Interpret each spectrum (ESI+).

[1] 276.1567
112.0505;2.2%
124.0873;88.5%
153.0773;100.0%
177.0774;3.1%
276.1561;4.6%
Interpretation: Small ions: 153.0773 C6H9N4O+, 124.0873 C6H10N3+. Candidate ion formulas, none certain: C12H18N7O+ 0.20.

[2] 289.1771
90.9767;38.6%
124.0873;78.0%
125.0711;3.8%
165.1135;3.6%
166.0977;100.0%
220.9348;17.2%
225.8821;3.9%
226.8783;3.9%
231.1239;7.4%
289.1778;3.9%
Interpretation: Small ions: 166.0977 C8H12N3O+, 124.0873 C6H10N3+.

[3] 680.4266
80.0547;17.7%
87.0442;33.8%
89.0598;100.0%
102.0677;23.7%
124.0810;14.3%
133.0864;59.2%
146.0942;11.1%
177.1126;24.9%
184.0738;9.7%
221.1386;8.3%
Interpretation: Small ions: 133.0864 C6H13O3+, 89.0598 C4H9O2+, 87.0442 C4H7O2+.

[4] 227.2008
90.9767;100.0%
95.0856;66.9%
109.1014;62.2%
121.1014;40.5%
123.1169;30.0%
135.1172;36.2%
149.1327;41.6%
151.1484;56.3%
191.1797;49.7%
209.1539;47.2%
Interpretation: Mass differences fit 2 H2O to 191.1797. C14H27O2+; most likely C14H26O2 as [M+H]+. No structure assigned. Estimated probability 0.95.

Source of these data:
Mass spectrometer: Q Exactive
Method: positive mode, no metal infusion
Run type: blank
Title: 06102022 QE pos-mode
Tags: sponge, metal, halogen
